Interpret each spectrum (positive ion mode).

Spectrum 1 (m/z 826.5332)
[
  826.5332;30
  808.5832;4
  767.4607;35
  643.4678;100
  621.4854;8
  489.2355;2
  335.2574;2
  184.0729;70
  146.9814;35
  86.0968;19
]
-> Likely formula C46H78NO8P ([M+Na]+, ion C46H78NNaO8P+). This scan alone may not settle the call. Retention time: 7.0 min. Energy setting: 25.
Peak formulas, by exact mass: 826.5332 C46H78NNaO8P+ precursor; 767.4607 C43H69NaO8P+ (C3H9N lost); 146.9814 C2H5NaO4P+; 86.0968 C5H12N+

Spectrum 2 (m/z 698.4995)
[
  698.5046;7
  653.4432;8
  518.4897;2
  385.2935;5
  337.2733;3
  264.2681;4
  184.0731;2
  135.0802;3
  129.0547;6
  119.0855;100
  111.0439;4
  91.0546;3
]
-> Fragments with one fitting formula: 129.0547 C6H9O3+, 119.0855 C9H11+. No formula scored well. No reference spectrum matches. Retention time: 7.0 min. Energy setting: 25.

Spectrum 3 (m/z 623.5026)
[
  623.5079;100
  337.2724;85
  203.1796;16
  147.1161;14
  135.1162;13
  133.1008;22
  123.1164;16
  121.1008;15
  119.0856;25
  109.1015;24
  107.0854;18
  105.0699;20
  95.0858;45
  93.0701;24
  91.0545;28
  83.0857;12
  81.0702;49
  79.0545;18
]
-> The ion is C41H67O4+. Retention time: 7.0 min. Energy setting: 25.
Peak formulas, by exact mass: 623.5079 C41H67O4+ precursor; 203.1796 C15H23+; 147.1161 C11H15+; 135.1162 C10H15+; 133.1008 C10H13+; 123.1164 C9H15+; 121.1008 C9H13+; 119.0856 C9H11+; 109.1015 C8H13+; 107.0854 C8H11+; 105.0699 C8H9+; 95.0858 C7H11+; 93.0701 C7H9+; 91.0545 C7H7+; 83.0857 C6H11+; 81.0702 C6H9+; 79.0545 C6H7+

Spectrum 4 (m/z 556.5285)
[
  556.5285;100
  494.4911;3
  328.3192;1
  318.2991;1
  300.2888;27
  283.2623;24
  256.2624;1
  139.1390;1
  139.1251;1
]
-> Best ion formula, uncertain: C34H70NO4+. Retention time: 7.0 min. Energy setting: 25.

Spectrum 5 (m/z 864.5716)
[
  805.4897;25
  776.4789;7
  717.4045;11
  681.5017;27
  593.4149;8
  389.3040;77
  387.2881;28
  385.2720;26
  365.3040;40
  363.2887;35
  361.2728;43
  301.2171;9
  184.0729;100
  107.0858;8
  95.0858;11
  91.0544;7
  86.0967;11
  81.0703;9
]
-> Best ion formula, uncertain: C46H84NNaO10P+. This ion alone may not settle the call. Retention time: 7.0 min. Energy setting: 25.
Peak formulas, by exact mass: 593.4149 C29H63NaO8P+; 387.2881 C23H40NaO3+; 301.2171 C20H29O2+; 107.0858 C8H11+; 95.0858 C7H11+; 91.0544 C7H7+; 86.0967 C5H12N+; 81.0703 C6H9+

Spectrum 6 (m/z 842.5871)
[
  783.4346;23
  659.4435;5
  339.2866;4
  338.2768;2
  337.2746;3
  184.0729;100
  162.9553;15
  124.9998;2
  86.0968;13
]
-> Likely formula C46H84NO10P ([M+H]+, ion C46H85NO10P+). Retention time: 7.0 min. Energy setting: 25.
Peak formulas, by exact mass: 184.0729 C5H15NO4P+; 86.0968 C5H12N+

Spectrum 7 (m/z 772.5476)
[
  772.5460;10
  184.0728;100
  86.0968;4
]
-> Likely the lipid PC 34:3;O (C42H78NO9P, [M+H]+). Retention time: 7.0 min. Energy setting: 25.
Peak formulas, by exact mass: 772.5460 C42H79NO9P+ precursor; 184.0728 C5H15NO4P+; 86.0968 C5H12N+

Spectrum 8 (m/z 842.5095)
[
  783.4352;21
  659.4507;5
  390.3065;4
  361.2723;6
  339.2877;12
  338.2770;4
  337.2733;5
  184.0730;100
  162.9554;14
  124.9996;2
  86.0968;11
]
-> Likely the lipid PC 38:7 (C46H78NO8P, [M+K]+). This ion alone may not settle the call. The spectrum may be mixed. Retention time: 7.1 min. Energy setting: 25.
Peak formulas, by exact mass: 783.4352 C43H69KO8P+ (C3H9N lost); 337.2733 C21H37O3+; 162.9554 C2H5KO4P+; 86.0968 C5H12N+

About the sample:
Acquired on: Thermo Q Exactive Plus Orbitrap
Method: positive mode, reversed phase C18
Run type: pooled QC
This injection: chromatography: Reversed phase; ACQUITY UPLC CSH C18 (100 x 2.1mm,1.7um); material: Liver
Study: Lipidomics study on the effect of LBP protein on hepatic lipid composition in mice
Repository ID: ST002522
